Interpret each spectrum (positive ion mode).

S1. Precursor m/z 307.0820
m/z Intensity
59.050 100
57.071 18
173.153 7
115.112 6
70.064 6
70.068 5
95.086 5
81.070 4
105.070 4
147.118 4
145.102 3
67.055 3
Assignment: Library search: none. Formula candidates: C15H15O7+, score 0.80. Assuming C15H15O7+: peaks explained: 95.086 C7H11+, 59.050 C3H7O+, 57.071 C4H9+. Retention 5.7 min.

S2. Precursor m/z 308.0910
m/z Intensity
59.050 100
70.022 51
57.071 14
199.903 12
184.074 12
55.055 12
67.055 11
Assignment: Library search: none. Formula: undetermined. Fragments with one fitting formula: 67.055 C5H7+, 59.050 C3H7O+, 57.071 C4H9+, 55.055 C4H7+. Retention 5.7 min.

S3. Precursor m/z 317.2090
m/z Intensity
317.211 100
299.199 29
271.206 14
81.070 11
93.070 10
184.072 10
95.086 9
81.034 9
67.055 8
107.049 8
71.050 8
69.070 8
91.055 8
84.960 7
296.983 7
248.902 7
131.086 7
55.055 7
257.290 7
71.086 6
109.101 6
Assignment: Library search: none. Formula candidates: C20H29O3+, score 0.67; C18H30NaO3+, score 0.22. Assuming C20H29O3+: fragments: 299.199 C20H27O2+, 271.206 C19H27O+, 131.086 C10H11+, 109.101 C8H13+, 107.049 C7H7O+, 95.086 C7H11+, 93.070 C7H9+, 91.055 C7H7+, 81.070 C6H9+, 81.034 C5H5O+, 71.086 C5H11+, 71.050 C4H7O+, 69.070 C5H9+, 67.055 C5H7+, 55.055 C4H7+. Precursor loses H2O to 299.199, CH2O2 to 271.206. Retention 5.7 min.

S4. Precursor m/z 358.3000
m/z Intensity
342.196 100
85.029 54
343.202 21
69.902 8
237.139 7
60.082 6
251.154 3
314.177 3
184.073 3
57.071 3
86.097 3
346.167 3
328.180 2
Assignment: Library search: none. Formula: undetermined. Fragments with one fitting formula: 85.029 C4H5O2+, 60.082 C3H10N+. Retention 5.7 min.

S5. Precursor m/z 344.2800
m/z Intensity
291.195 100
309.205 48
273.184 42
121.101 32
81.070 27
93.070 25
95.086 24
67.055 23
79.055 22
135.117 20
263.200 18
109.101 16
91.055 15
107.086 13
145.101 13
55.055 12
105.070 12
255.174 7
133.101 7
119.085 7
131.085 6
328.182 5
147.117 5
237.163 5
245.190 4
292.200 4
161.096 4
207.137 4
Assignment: Ion formula probably C19H38NO4+. A better scan would help confirm this. (p = 0.85). Retention 5.7 min.
Peak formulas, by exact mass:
- 55.055 = C4H7+
- 67.055 = C5H7+
- 79.055 = C6H7+
- 81.070 = C6H9+
- 91.055 = C7H7+
- 93.070 = C7H9+
- 95.086 = C7H11+
- 105.070 = C8H9+
- 107.086 = C8H11+
- 109.101 = C8H13+
- 119.085 = C9H11+
- 121.101 = C9H13+
- 131.085 = C10H11+
- 133.101 = C10H13+
- 135.117 = C10H15+
- 145.101 = C11H13+
- 147.117 = C11H15+
- 245.190 = C17H25O+ (loss of C2H13NO3)
- 263.200 = C17H27O2+ (loss of C2H11NO2)

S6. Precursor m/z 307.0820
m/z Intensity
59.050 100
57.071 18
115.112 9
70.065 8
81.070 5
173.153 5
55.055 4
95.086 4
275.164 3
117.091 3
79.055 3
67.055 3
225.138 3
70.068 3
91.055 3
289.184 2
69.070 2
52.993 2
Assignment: Ion formula probably C16H11N4O3+. This spectrum alone may not be enough to confirm it. Retention 5.8 min.

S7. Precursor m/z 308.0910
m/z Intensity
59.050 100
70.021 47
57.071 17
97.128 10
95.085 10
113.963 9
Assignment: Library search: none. Formula: undetermined. Fragments with one fitting formula: 59.050 C3H7O+, 57.071 C4H9+. Retention 5.8 min.

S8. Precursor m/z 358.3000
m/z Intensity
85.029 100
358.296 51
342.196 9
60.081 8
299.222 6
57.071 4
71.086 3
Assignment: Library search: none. Formula: undetermined. Fragments with one fitting formula: 85.029 C4H5O2+, 60.081 C3H10N+. Retention 5.8 min.

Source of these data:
Instrument: Q Exactive
Preparation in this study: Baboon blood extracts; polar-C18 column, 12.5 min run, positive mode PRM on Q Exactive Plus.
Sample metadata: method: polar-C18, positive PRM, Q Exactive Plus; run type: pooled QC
Dataset: Massive UTEP BB Pos PRM 04192019
